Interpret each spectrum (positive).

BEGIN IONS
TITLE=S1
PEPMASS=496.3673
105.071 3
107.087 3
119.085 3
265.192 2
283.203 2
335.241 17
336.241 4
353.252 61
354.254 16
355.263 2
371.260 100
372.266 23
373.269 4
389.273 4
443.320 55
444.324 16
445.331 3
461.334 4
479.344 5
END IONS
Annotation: Likely formula C28H46O6 ([M+NH4]+, ion C28H50NO6+). Some main peaks are unassigned, so the spectrum may be mixed. Observed at 1313 s.

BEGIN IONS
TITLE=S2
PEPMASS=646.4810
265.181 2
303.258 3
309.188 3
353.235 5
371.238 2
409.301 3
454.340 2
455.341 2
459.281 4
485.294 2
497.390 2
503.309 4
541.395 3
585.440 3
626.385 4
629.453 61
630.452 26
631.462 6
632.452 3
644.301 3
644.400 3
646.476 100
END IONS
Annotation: Losses from the precursor: NH3 to 629.453. Ranked ion formulas (unconfirmed): C37H64N3O6+ (score 0.46, explains 81%). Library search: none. Observed at 1290 s.

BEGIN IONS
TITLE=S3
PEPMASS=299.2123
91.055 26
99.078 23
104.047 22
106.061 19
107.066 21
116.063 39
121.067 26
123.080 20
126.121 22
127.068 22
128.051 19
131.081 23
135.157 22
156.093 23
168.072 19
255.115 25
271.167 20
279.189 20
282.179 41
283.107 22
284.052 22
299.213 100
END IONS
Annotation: No confident formula. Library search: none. Observed at 1331 s.

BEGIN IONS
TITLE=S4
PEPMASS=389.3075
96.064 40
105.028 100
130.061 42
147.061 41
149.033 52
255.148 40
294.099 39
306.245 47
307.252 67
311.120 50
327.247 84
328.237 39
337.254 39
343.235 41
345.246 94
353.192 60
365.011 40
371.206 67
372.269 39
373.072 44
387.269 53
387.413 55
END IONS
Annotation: Tentative composition C25H41O3+. May be an in-source fragment. Some main peaks are unassigned, so the spectrum may be mixed. Observed at 1339 s.

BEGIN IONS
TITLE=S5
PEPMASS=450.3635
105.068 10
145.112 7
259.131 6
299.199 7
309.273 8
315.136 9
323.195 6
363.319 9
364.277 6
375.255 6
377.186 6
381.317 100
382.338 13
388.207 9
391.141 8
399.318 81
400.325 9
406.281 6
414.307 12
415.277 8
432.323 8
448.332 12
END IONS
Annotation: Ranked ion formulas (unconfirmed): C27H48NO4+ (score 0.08, explains 43%). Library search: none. Observed at 1331 s.

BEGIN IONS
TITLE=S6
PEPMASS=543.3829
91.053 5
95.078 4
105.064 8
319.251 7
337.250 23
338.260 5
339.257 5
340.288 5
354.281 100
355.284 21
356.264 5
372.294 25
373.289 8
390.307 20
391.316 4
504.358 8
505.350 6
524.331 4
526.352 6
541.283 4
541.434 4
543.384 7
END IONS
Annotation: Ranked ion formulas (unconfirmed): C32H51N2O5+ (score 0.16, explains 79%). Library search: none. Observed at 1286 s.

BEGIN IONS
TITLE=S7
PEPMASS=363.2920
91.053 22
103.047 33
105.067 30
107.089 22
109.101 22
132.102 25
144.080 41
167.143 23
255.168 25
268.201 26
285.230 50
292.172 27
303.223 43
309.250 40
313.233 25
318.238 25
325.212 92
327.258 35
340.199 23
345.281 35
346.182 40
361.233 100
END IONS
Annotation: Losses from the precursor: H2O to 345.281. No confident formula. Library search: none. Observed at 1350 s.

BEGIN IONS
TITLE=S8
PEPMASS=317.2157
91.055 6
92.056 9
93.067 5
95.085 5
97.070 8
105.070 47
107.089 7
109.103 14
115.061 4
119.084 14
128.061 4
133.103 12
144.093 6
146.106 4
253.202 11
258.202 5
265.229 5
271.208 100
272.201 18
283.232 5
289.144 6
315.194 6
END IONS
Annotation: Losses from the precursor: CH2O2 to 271.208. Small ions: 109.103 C8H13+. No confident formula. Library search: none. Observed at 1325 s.

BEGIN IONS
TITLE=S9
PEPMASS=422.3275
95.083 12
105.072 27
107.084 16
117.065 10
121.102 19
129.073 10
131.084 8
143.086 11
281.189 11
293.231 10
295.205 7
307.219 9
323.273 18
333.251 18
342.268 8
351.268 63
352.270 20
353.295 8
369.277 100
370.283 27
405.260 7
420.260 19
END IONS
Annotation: Tentative composition C25H44NO4+. (p = 0.80). Observed at 1328 s.
Assigned peaks: 105.072 = C8H9+; 107.084 = C8H11+; 121.102 = C9H13+; 143.086 = C11H11+; 323.273 = C24H35+ (loss of CH9NO4); 342.268 = C19H36NO4+ (loss of C6H8); 351.268 = C25H35O+ (loss of H9NO3); 369.277 = C25H37O2+ (loss of 2 H2O + NH3)
Chance of each structure for C25H40O4 [M+NH4]+: CC12CCC3C(C(CCCCCC(=O)O)CC4CC(=O)CCC43C)C1CCC2O, p=5%; CC(CCC(=O)O)C1CCC2C3(C)CCC4CC(=O)CCC4(C)C3CC(O)C12C, p=5%; CC(CCC(=O)O)C1CCC2C3C(=O)C(C)C4CC(O)CCC4(C)C3CCC12C, p=4%; other, p=86%

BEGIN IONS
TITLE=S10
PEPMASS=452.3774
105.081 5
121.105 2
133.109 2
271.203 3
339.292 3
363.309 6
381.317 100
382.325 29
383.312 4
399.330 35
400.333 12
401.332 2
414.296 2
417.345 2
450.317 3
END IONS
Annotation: Tentative composition C27H50NO4+. (p = 0.66). Observed at 1327 s.
Assigned peaks: 363.309 = C27H39+ (loss of H11NO4); 381.317 = C27H41O+ (loss of H9NO3); 399.330 = C27H43O2+ (loss of 2 H2O + NH3)
Chance of each structure for C27H46O4 [M+NH4]+: 7alpha,12alpha,24-trihydroxy-5beta-cholestan-3-one, CC(C)C(O)CCC(C)C1CCC2C3C(O)CC4CC(=O)CCC4(C)C3CC(O)C12C, p=4%; 5alpha-Cholest-25-ene-3alpha,7alpha,12alpha,26-tetrol, CC(=CO)CCCC(C)C1CCC2C3C(O)CC4CC(O)CCC4(C)C3CC(O)C12C, p=4%; 3alpha,12alpha,25-Trihydroxy-5beta-cholestan-7-one, CC(CCCC(C)(C)O)C1CCC2C3C(=O)CC4CC(O)CCC4(C)C3CC(O)C12C, p=3%; other, p=89%

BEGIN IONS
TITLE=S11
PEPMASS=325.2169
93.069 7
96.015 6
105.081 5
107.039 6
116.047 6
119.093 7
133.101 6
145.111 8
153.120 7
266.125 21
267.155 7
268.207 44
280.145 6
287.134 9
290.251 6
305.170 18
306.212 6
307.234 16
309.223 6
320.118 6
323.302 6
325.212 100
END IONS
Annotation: Ion formula C20H30NaO2+; adduct and structure open. This ion alone may not settle the call. Observed at 1349 s.

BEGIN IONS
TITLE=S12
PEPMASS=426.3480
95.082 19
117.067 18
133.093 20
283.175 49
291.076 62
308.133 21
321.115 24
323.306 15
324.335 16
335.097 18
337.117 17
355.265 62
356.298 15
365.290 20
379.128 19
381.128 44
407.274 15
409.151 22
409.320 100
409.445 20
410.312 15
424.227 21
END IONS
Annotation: Losses from the precursor: NH3 to 409.320. No confident formula. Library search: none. Observed at 1303 s.

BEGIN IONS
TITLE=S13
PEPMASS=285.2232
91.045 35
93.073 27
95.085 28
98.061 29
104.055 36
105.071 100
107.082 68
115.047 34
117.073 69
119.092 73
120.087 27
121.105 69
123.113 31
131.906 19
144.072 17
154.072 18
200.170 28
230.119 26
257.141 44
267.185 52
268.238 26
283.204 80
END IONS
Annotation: Ion formula C20H29O+; adduct and structure open. This ion alone may not settle the call. Observed at 1349 s.

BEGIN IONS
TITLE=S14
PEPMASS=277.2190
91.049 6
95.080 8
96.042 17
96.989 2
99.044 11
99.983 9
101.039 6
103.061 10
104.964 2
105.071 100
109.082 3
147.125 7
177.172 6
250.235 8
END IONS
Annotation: Ranked ion formulas (unconfirmed): C18H29O2+ (score 0.14, explains 36%). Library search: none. Observed at 1298 s.

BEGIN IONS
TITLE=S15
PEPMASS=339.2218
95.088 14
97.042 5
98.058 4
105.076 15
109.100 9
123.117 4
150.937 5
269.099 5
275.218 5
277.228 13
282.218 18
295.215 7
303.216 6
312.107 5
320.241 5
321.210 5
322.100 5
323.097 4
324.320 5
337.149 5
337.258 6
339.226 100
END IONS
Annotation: Losses from the precursor: H2O to 321.210. Small ions: 97.042 C4H5N2O+. No confident formula. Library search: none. Observed at 1280 s.

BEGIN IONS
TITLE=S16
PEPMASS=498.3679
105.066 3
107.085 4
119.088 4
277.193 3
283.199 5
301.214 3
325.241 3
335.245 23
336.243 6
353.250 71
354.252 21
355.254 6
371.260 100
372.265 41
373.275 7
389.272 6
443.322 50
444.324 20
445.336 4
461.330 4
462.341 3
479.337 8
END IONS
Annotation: Tentative composition C28H50NO6+. What was isolated is the M+2 isotope of that ion. Observed at 1309 s.

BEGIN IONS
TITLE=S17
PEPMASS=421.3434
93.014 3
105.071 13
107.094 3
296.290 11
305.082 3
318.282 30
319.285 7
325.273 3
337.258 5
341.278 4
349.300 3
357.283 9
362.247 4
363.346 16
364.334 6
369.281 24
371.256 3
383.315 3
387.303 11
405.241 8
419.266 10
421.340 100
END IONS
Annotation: Tentative composition C23H46N2NaO3+. This ion alone may not settle the call. Observed at 1298 s.

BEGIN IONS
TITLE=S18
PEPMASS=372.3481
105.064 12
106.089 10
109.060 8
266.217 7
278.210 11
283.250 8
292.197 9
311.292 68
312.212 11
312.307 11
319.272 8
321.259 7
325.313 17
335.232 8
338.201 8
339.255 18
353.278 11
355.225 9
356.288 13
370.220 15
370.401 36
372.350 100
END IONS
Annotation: Tentative composition C22H46NO3+. Observed at 1343 s.

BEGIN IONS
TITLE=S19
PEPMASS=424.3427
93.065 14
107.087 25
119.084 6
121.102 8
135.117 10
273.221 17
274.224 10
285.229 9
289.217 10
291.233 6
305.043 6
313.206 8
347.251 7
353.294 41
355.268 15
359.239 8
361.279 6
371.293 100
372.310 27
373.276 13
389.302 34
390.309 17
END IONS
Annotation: Tentative composition C25H46NO4+. (p = 0.79). Observed at 1336 s.
Assigned peaks: 107.087 = C8H11+; 119.084 = C9H11+; 121.102 = C9H13+; 135.117 = C10H15+; 291.233 = C19H31O2+; 371.293 = C25H39O2+ (loss of 2 H2O + NH3); 372.310 = C21H42NO4+ (loss of C4H4); 389.302 = C25H41O3+ (loss of H2O + NH3)
Chance of each structure for C25H42O4 [M+NH4]+: Methyl Deoxycholate, COC(=O)CCC(C)C1CCC2C3CCC4CC(O)CCC4(C)C3CC(O)C12C, p=14%; CC(CCC(=O)O)C1CCC2C3CCC4CC(O)CC(C)C4(C)C3CC(O)C12C, p=7%; COC(=O)CCC(C)C1CCC2C3CC(O)C4CC(O)CCC4(C)C3CCC12C, p=6%; other, p=73%

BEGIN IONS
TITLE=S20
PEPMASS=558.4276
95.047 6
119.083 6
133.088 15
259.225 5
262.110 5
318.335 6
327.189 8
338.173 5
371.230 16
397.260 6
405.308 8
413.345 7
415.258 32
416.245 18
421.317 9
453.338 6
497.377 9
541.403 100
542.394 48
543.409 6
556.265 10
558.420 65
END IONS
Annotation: Losses from the precursor: NH3 to 541.403. Ranked ion formulas (unconfirmed): C33H56N3O4+ (score 0.72, explains 82%). Assuming C33H56N3O4+: assigned ions: 542.394 C32H52N3O4+, 541.403 C33H53N2O4+, 497.377 C31H49N2O3+, 453.338 C30H45O3+, 415.258 C24H35N2O4+, 413.345 C28H45O2+, 405.308 C24H41N2O3+, 371.230 C22H31N2O3+, 262.110 C14H16NO4+, 259.225 C15H31O3+, 119.083 C4H11N2O2+. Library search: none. Observed at 1294 s.

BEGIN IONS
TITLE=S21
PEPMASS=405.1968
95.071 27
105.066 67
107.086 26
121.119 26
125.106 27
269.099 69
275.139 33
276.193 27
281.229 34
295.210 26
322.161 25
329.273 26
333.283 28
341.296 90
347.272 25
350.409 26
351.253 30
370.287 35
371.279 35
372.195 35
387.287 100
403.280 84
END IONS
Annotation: Small ions: 107.086 C8H11+. No confident formula. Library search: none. Observed at 1295 s.

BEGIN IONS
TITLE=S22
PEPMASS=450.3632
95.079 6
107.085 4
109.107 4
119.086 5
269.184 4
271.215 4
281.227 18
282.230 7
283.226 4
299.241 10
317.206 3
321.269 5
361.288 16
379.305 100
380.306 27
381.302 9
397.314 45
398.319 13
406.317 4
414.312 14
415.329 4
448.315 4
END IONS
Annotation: Ranked ion formulas (unconfirmed): C27H48NO4+ (score 0.12, explains 67%). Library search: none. Observed at 1283 s.

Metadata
Species: Micromonospora craterilacus
Mass spectrometer: micrOTOF-Q II
Preparation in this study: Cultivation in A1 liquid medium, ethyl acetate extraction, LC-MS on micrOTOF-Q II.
Medium: A1 liquid medium
Material: culture extract
Extract: ethyl acetate
Project: Dataset Creation from GNPS Molcular Networking - LOTE03
